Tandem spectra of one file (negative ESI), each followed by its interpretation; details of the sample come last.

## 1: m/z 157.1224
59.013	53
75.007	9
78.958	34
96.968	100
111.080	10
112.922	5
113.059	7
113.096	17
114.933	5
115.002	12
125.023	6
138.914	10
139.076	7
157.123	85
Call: C9H17O2-; most likely C9H18O2 as [M-H]-. No structure assigned.

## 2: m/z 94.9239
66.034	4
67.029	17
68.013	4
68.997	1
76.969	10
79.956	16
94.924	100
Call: No confident match or formula.

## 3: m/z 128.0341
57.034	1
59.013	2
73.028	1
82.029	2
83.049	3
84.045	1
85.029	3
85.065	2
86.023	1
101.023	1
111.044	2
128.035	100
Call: The ion is C5H6NO3-.
Annotated peaks: 128.035 = C5H6NO3- (precursor); 101.023 = C4H5O3- (loss of HCN); 86.023 = C3H4NO2- (loss of C2H2O); 85.029 = C4H5O2- (loss of HNCO); 84.045 = C4H6NO- (loss of CO2); 82.029 = C4H4NO- (loss of CH2O2); 73.028 = C3H5O2- (loss of C2HNO); 59.013 = C2H3O2- (loss of C3H3NO); 57.034 = C3H5O- (loss of C2HNO2)

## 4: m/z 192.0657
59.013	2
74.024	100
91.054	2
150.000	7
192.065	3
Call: Likely Phenylacetylglycine, O=C(O)CNC(=O)Cc1ccccc1 (C10H11NO3, [M-H]-).
Possible structures for C10H11NO3 [M-H]- (probability): Phenylacetylglycine, O=C(O)CNC(=O)Cc1ccccc1 0.80; none of these 0.20
Annotated peaks: 192.065 = C10H10NO3- (precursor); 74.024 = C2H4NO2- glycinate

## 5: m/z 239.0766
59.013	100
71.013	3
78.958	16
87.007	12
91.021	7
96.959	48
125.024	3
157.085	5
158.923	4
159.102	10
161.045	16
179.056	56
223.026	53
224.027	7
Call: The ion is C8H15O8-.

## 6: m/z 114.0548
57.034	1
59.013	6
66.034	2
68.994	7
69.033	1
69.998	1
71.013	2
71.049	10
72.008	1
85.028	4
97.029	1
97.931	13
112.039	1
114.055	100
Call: C5H8NO2-; most likely C5H9NO2 as [M-H]-. No structure assigned.
Possible structures for C5H9NO2 [M-H]- (probability): Proline, O=C(O)C1CCCN1 0.19; Allylglycine, C=CCC(N)C(=O)O 0.05; none of these 0.76
Annotated peaks: 114.055 = C5H8NO2- (precursor); 97.029 = C5H5O2- (loss of NH3); 85.028 = C4H5O2- (loss of CH3N); 72.008 = C2H2NO2- (loss of C3H6); 71.049 = C4H7O- (loss of HNCO); 71.013 = C3H3O2- (loss of C2H5N); 69.033 = C4H5O- (loss of CH3NO); 66.034 = C4H4N- (loss of CH4O2); 59.013 = C2H3O2- (loss of C3H5N); 57.034 = C3H5O- (loss of C2H3NO)

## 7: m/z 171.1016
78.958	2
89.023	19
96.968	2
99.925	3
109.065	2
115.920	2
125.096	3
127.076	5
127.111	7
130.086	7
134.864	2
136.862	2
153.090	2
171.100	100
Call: Ion formula probably C9H15O3-. The call may need more than this one scan.
Annotated peaks: 171.100 = C9H15O3- (precursor); 153.090 = C9H13O2- (loss of H2O); 127.111 = C8H15O- (loss of CO2); 127.076 = C7H11O2- (loss of C2H4O); 125.096 = C8H13O- (loss of CH2O2); 109.065 = C7H9O- (loss of C2H6O2); 89.023 = C3H5O3- (loss of C6H10)

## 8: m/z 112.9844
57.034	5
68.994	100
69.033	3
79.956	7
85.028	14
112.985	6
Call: Ion formula probably C2F3O2-. The call may need more than this one scan.
Possible structures for C2HF3O2 [M-H]- (probability): Trifluoroacetic acid, O=C(O)C(F)(F)F 0.44; none of these 0.56
Annotated peaks: 112.985 = C2F3O2- (precursor); 68.994 = CF3- (loss of CO2)

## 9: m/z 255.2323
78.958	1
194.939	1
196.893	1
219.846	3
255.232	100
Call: Ion formula probably C16H31O2-.

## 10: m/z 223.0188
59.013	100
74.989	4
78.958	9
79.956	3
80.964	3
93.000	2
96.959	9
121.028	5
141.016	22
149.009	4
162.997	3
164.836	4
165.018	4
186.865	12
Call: Reads as salt cluster ion (C6H9O6Na2-).

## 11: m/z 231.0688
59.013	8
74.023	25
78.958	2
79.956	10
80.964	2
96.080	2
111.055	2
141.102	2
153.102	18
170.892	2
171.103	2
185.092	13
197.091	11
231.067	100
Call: The ion is C10H15O4S-. A better scan would help confirm this.

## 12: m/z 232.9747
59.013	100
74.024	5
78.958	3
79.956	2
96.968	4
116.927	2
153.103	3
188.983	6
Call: By mass alone: 59.013 C2H3O2-. Candidate ion formulas, none certain: C7H5O7S- (41% of fragment height).

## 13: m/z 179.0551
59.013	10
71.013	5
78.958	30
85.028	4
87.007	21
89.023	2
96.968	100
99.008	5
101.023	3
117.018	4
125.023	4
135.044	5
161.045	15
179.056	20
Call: The ion is C6H11O6-. Much of the strong signal is not assigned to this ion.

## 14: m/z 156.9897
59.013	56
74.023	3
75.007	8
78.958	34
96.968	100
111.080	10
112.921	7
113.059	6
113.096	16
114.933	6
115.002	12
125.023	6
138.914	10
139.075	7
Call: Neutral losses: C2H4O2 to 96.968, H3PO4 to 59.013. By mass alone: 75.007 C2H3O3-, 59.013 C2H3O2-.

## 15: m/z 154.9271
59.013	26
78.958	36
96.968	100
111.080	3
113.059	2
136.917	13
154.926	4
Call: Neutral losses: H2O to 136.917.

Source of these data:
Species named by the depositors: Rattus norvegicus
Instrument: Thermo Q Exactive HF-X Orbitrap
This injection: method: negative ion mode, reversed phase HSS T3; material: Rat H9C2 cell line; chromatography: Reversed phase; ACQUITY UPLC HSS T3 (100 x 2.1mm,1.8um)
Study: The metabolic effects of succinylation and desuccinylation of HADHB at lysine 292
